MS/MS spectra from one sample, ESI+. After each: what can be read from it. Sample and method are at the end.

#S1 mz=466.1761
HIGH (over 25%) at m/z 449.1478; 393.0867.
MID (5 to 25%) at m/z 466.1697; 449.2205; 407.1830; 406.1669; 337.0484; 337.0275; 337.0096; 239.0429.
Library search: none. Formula candidates: C25H28ClF3NO2+ (75% of fragment height); C24H28F3NO3P+ (75% of fragment height). Observed at 0.9 min.

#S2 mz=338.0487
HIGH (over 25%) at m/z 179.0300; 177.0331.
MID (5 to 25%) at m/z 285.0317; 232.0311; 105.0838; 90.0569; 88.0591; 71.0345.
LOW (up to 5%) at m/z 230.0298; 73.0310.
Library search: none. No confident formula. Observed at 0.3 min.

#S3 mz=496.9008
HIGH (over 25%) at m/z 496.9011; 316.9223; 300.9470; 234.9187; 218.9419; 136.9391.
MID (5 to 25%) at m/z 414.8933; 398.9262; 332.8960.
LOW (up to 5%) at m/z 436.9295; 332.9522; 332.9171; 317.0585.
Reads as inorganic or metal-containing ion. Estimated probability 0.80. Observed at 0.4 min.

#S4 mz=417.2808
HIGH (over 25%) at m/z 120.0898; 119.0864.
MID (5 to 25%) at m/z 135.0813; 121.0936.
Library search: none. No confident formula. Fragments with one fitting formula: 135.0813 C9H11O+, 119.0864 C9H11+. Observed at 0.6 min.

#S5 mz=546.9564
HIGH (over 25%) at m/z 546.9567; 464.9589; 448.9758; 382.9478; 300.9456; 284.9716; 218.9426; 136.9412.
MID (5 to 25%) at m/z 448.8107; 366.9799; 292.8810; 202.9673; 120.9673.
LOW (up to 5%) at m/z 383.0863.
Reads as inorganic or metal-containing ion. Estimated probability 0.80. Observed at 0.4 min.

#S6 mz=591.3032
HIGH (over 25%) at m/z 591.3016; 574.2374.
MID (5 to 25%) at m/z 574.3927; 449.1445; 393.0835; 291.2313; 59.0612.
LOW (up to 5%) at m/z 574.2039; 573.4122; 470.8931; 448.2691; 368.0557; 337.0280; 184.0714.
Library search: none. No confident formula. Fragments with one fitting formula: 59.0612 C2H7N2+. Observed at 1.3 min.

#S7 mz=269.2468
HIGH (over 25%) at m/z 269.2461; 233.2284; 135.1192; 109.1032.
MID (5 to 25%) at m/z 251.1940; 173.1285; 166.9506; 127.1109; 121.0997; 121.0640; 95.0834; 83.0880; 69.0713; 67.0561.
C17H33O2+; most likely C17H32O2 as [M+H]+. No structure assigned. Observed at 1.1 min.

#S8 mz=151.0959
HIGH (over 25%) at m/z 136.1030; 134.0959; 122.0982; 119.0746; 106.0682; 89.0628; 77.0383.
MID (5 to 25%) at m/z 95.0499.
C6H15O4+; most likely C6H14O4 as [M+H]+. No structure assigned. Observed at 1.9 min.

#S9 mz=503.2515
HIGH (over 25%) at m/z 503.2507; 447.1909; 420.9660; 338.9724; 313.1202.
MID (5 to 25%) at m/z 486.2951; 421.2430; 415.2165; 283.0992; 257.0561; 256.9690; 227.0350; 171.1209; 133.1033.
Likely CCOC(=O)C(CCc1ccccc1)NC1CCc2ccccc2N(CC(=O)OC(C)(C)C)C1=O or a close isomer (C28H36N2O5, [M+Na]+). Estimated probability 0.70. Observed at 2.0 min.
Ranked candidates for C28H36N2O5 [M+Na]+: 0.70 CCOC(=O)C(CCc1ccccc1)NC1CCc2ccccc2N(CC(=O)OC(C)(C)C)C1=O; 0.30 other
Peak formulas, by exact mass: 227.0350 C13H7O4+; 447.1909 C24H28N2NaO5+ loss of C4H8; 503.2507 C28H36N2NaO5+ precursor

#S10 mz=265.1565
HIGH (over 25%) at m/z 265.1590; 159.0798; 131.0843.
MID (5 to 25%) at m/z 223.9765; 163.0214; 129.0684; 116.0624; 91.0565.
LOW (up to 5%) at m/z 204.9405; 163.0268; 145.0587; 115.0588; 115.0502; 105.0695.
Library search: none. No confident formula. Fragments with one fitting formula: 115.0502 C4H7N2O2+, 105.0695 C8H9+. Observed at 1.4 min.

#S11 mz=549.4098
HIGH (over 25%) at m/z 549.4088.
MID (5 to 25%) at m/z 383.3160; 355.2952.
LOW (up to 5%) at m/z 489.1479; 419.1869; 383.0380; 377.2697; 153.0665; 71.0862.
Best ion formula, uncertain: C28H57N2O8+. Another ion of the same compound would help confirm this. Estimated probability 0.51. Observed at 1.2 min.
Peak formulas, by exact mass: 71.0862 C5H11+; 153.0665 C7H9N2O2+; 355.2952 C20H39N2O3+; 383.3160 C23H43O4+; 549.4088 C28H57N2O8+ precursor

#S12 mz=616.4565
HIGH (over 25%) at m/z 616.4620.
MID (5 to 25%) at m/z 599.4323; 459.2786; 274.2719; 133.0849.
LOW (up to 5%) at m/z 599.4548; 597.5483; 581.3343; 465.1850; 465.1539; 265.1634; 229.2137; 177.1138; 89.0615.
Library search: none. No confident formula. Losses from the precursor: NH3 to 599.4323. Observed at 1.0 min.

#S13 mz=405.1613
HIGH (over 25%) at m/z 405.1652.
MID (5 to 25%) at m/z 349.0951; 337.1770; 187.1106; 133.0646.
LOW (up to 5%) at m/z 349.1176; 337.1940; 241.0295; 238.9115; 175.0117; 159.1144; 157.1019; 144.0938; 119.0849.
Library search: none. No confident formula. Fragments with one fitting formula: 157.1019 C12H13+, 119.0849 C9H11+. Observed at 1.0 min.

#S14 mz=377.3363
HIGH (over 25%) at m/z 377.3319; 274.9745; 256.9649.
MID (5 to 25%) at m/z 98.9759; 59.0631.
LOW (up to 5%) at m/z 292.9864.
Ion formula C20H45N2O4+; adduct and structure open. Another ion of the same compound would help confirm this. Much of the strong signal is not assigned to this ion. Observed at 1.9 min.

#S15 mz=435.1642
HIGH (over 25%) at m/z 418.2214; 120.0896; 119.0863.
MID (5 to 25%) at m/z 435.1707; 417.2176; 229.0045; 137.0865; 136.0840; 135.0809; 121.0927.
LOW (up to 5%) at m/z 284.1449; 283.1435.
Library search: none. No confident formula. Fragments with one fitting formula: 135.0809 C9H11O+, 119.0863 C9H11+. Observed at 0.7 min.

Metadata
Organism: Homo sapiens
Study design: Human vitreous was collected during surgery from patients with different eye diseases and profiled for amino acids and lipids. The design compares diagnosis groups: epiretinal membrane, proliferative diabetic retinopathy and retinal detachment. No treatments were applied.
This injection: clinical group: epiretinal membrane; material: vitreous body; method: positive mode
Study: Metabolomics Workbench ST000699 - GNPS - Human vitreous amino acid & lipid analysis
